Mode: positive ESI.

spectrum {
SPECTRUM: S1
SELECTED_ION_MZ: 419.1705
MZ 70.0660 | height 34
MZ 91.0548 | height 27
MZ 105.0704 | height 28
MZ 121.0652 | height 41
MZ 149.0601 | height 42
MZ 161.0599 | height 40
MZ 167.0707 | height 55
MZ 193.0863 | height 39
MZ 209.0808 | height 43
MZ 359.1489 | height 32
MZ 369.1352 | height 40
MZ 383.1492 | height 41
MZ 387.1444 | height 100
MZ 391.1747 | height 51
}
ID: Losses from the precursor: CH4O to 387.1444, 2 H2O to 383.1492, C2H4O2 to 359.1489. Small ions: 167.0707 C9H11O3+, 121.0652 C8H9O+, 105.0704 C8H9+, 91.0548 C7H7+. Commonly read as 91.0548 (benzyl or tropylium), though other structures fit. Energy setting: 27.5.

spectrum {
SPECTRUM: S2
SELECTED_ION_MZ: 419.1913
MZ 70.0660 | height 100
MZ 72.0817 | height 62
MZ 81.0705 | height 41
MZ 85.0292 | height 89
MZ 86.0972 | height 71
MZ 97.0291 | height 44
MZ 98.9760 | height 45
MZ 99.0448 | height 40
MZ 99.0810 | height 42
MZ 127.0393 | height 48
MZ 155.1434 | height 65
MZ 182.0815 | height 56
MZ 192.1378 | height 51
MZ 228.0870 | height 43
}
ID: Small ions: 155.1434 C10H19O+, 127.0393 C6H7O3+, 99.0810 C6H11O+, 99.0448 C5H7O2+, 97.0291 C5H5O2+, 81.0705 C6H9+. Energy setting: 27.5.

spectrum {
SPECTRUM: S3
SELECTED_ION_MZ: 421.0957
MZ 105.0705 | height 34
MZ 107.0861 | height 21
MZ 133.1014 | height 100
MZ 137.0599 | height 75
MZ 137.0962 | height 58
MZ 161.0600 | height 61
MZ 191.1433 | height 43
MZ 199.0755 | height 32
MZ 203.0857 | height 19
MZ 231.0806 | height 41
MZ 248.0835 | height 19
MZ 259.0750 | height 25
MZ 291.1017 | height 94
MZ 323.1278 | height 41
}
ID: Tentative formulas, best first: C20H21O8S+ (89% of fragment height). Top candidate: [M+H]+ of C20H20O8S. Under C20H21O8S+: main product ions: 323.1278 C20H19O4+, 291.1017 C19H15O3+, 259.0750 C18H11O2+, 231.0806 C17H11O+, 203.0857 C16H11+, 199.0755 C13H11O2+, 161.0600 C10H9O2+, 137.0962 C9H13O+, 137.0599 C8H9O2+, 133.1014 C10H13+, 107.0861 C8H11+, 105.0705 C8H9+. Energy setting: 27.5.

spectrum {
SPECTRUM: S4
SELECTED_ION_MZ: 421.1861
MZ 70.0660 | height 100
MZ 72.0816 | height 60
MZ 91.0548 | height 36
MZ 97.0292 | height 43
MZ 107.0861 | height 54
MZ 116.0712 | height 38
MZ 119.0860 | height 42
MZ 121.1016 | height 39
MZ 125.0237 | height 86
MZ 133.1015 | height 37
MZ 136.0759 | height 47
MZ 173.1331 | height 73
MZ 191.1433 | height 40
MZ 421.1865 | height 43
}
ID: Small ions: 173.1331 C13H17+, 136.0759 C8H10NO+, 133.1015 C10H13+, 125.0237 C6H5O3+, 121.1016 C9H13+, 119.0860 C9H11+, 116.0712 C5H10NO2+, 107.0861 C8H11+, 91.0548 C7H7+. Commonly read as 136.0759 (tyrosine immonium), 91.0548 (benzyl or tropylium), though other structures fit. Energy setting: 27.5.

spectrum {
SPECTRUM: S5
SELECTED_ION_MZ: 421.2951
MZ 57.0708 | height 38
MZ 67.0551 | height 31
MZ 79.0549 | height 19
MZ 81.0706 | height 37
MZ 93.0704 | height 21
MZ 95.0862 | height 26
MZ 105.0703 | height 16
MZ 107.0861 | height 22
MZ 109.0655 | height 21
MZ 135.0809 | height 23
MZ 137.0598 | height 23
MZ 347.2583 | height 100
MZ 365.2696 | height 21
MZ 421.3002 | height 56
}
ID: Small ions: 135.0809 C9H11O+, 109.0655 C7H9O+, 107.0861 C8H11+, 105.0703 C8H9+, 95.0862 C7H11+, 93.0704 C7H9+. Energy setting: 27.5.

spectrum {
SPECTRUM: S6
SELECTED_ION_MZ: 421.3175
MZ 57.0708 | height 16 | ann C4H9+
MZ 209.1288 | height 7 | ann C11H17N2O2+
MZ 275.1754 | height 5 | ann C16H23N2O2+ (loss of C7H18N2O)
MZ 293.1858 | height 5 | ann C16H25N2O3+ (loss of C7H16N2)
MZ 302.1861 | height 11
MZ 376.2595 | height 100 | ann C21H34N3O3+ (loss of C2H7N)
}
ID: Tentative composition C23H41N4O3+. (p = 0.67). Energy setting: 27.5.

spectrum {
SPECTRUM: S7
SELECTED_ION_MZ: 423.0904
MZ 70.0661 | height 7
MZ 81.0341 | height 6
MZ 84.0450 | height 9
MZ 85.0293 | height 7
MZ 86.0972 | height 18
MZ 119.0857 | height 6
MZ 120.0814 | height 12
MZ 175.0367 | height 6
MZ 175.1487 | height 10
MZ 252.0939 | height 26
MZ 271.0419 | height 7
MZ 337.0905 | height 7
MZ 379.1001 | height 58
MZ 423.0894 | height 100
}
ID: Losses from the precursor: CO2 to 379.1001, C3H2O3 to 337.0905. Small ions: 120.0814 C8H10N+, 119.0857 C9H11+, 84.0450 C4H6NO+, 81.0341 C5H5O+. Commonly read as 120.0814 (phenylalanine immonium), though other structures fit. Energy setting: 27.5.

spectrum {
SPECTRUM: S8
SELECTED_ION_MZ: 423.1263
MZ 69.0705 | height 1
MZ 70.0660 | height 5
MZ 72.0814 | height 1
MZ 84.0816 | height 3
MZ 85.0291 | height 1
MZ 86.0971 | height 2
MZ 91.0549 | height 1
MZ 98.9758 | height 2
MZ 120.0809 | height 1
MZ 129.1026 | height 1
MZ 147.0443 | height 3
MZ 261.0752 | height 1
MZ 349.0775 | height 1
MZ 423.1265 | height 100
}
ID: Small ions: 129.1026 C6H13N2O+, 120.0809 C8H10N+, 91.0549 C7H7+, 86.0971 C5H12N+, 85.0291 C4H5O2+, 72.0814 C4H10N+, 69.0705 C5H9+. Commonly read as 120.0809 (phenylalanine immonium), 91.0549 (benzyl or tropylium), though other structures fit. Energy setting: 27.5.

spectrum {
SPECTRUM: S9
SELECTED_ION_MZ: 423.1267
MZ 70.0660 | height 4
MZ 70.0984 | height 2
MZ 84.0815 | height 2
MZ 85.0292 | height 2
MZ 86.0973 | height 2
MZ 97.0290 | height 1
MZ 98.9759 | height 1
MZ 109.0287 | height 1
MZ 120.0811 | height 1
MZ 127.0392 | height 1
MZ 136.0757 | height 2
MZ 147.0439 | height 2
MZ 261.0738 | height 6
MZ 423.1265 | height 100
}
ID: Losses from the precursor: C6H10O5 to 261.0738. Small ions: 136.0757 C8H10NO+, 127.0392 C6H7O3+, 120.0811 C8H10N+, 109.0287 C6H5O2+, 97.0290 C5H5O2+. Commonly read as 136.0757 (tyrosine immonium), 120.0811 (phenylalanine immonium), though other structures fit. Energy setting: 27.5.

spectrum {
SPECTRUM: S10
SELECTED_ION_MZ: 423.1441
MZ 67.0551 | height 13 | ann C5H7+
MZ 81.0707 | height 5 | ann C6H9+
MZ 95.0861 | height 5 | ann C7H11+
MZ 109.1016 | height 5 | ann C8H13+
MZ 153.0184 | height 34 | ann C7H5O4+
MZ 237.0544 | height 4 | ann C15H9O3+ (loss of C9H14O4)
MZ 258.0526 | height 6 | ann C14H10O5+•
MZ 265.0500 | height 8 | ann C16H9O4+ (loss of C8H14O3)
MZ 286.0474 | height 8 | ann C15H10O6+•
MZ 297.0399 | height 9 | ann C16H9O6+ (loss of C8H14O)
MZ 299.0553 | height 4 | ann C16H11O6+ (loss of C8H12O)
MZ 311.0551 | height 20 | ann C17H11O6+ (loss of C7H12O)
MZ 323.0551 | height 8 | ann C18H11O6+ (loss of C6H12O)
MZ 423.1441 | height 100 | ann C24H23O7+ (precursor)
}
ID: Tentative composition C24H23O7+. (p = 0.77). Energy setting: 27.5.

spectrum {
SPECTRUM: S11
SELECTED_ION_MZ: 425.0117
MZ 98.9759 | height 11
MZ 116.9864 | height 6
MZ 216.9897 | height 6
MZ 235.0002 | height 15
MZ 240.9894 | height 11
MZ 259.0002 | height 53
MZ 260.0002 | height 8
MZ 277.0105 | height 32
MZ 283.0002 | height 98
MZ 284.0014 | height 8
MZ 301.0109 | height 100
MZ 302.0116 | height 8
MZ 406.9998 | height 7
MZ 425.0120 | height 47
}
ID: Likely metal adduct ion. (p = 0.53). Energy setting: 27.5.

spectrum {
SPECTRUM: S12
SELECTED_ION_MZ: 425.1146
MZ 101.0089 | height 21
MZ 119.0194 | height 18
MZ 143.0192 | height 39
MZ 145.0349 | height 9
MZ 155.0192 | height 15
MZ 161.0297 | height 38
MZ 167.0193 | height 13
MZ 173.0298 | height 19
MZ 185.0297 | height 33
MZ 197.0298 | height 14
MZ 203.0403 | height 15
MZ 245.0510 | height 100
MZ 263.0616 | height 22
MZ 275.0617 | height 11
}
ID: Tentative formulas, best first: C20H22N2NaO5S+ (95% of fragment height). Losses from the precursor: C6H10O5 to 263.0616, C6H12O6 to 245.0510, C12H20O10 to 101.0089. Energy setting: 27.5.

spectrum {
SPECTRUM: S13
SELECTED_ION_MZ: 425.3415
MZ 67.0551 | height 8 | ann C5H7+
MZ 69.0707 | height 8 | ann C5H9+
MZ 81.0706 | height 15 | ann C6H9+
MZ 95.0860 | height 11 | ann C7H11+
MZ 109.1017 | height 10 | ann C8H13+
MZ 137.0962 | height 10 | ann C9H13O+
MZ 165.0912 | height 100 | ann C10H13O2+
MZ 205.1226 | height 6 | ann C13H17O2+
MZ 425.3413 | height 11 | ann C29H45O2+ (precursor)
}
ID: Tentatively alpha-Tocotrienol, CC(C)=CCCC(C)=CCCC(C)=CCCC1(C)CCc2c(C)c(O)c(C)c(C)c2O1 (C29H44O2, [M+H]+). Likely class: Prenol lipids. (p = 0.66). Energy setting: 27.5.
Chance of each structure for C29H44O2 [M+H]+: alpha-Tocotrienol, CC(C)=CCCC(C)=CCCC(C)=CCCC1(C)CCc2c(C)c(O)c(C)c(C)c2O1: 0.66 | C=CC(=C(C)CCC=C(C)CCCC(C)C)C1(C)CCc2c(C)c(O)c(C)c(C)c2O1: 0.03 | other: 0.31

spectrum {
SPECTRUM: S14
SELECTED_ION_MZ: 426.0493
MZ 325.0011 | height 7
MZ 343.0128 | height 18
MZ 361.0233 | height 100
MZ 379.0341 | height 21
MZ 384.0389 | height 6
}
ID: Tentative formulas, best first: C17H16NO10S+ (75% of fragment height). Energy setting: 27.5.

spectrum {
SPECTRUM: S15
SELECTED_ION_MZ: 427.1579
MZ 150.0777 | height 100 | ann C6H8N5+
MZ 295.1153 | height 19 | ann C11H15N6O4+ (loss of C5H8O4)
}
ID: Tentatively CC(O)C(NC(=O)N(C)c1ncnc2c1ncn2C1OC(CO)C(O)C1O)C(=O)O (C16H22N6O8, [M+H]+). Likely class: Purine nucleosides. (p = 0.51). Energy setting: 27.5.
Chance of each structure for C16H22N6O8 [M+H]+: CC(O)C(NC(=O)N(C)c1ncnc2c1ncn2C1OC(CO)C(O)C1O)C(=O)O: 0.51 | other: 0.49

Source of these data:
Study organism: Juncus setchuensis
Instrument: Q Exactive
Project: Reference metabolome of Juncus setchuensis, several tissues, redundant spectra removed
